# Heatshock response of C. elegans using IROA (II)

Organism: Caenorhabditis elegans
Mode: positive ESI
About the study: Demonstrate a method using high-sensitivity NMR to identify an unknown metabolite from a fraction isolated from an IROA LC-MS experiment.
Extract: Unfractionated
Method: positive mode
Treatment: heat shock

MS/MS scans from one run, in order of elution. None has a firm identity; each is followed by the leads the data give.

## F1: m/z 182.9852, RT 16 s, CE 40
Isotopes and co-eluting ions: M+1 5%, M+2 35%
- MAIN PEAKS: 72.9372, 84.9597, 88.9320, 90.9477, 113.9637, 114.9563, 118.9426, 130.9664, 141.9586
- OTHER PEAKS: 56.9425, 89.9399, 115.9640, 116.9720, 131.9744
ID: Reads as inorganic or metal-containing ion.

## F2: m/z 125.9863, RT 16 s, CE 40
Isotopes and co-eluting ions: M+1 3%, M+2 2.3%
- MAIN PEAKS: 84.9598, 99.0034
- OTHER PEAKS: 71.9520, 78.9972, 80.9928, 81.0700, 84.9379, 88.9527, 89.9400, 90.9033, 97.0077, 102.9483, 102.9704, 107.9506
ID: Reads as inorganic or metal-containing ion.

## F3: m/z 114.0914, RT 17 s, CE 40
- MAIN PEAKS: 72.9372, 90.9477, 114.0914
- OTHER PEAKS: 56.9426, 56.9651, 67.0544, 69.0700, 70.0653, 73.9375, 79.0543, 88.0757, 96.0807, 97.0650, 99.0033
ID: Tentative composition C6H12NO+. The spectrum may be mixed.

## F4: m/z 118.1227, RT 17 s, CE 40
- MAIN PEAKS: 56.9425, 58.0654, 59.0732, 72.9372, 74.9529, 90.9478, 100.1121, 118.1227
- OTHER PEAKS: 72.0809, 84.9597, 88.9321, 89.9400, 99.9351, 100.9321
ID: Losses from the precursor: H2O to 100.1121. Main product ions: 100.1121 C6H14N+, 58.0654 C3H8N+. C6H16NO+; most likely C6H15NO as [M+H]+. No structure assigned. The spectrum may be mixed.

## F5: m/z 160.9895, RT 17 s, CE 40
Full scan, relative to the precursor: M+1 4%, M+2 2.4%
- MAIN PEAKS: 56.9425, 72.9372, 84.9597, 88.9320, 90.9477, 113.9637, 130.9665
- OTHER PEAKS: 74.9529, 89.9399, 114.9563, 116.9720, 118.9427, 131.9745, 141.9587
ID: Reads as inorganic or metal-containing ion.

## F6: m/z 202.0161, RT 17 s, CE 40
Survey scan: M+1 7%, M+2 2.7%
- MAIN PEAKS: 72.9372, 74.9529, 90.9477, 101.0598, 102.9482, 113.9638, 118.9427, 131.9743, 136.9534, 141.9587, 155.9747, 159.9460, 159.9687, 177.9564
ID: Reads as inorganic or metal-containing ion.

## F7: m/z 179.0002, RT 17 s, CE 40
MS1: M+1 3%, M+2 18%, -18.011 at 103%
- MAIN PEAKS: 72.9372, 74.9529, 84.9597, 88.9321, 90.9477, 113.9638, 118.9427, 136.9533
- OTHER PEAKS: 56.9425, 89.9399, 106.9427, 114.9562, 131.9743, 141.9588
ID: Reads as inorganic or metal-containing ion.

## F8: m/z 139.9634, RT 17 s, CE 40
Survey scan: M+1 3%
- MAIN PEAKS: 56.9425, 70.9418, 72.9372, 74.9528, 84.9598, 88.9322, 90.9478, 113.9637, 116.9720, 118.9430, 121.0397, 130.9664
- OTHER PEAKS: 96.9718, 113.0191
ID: Reads as inorganic or metal-containing ion.
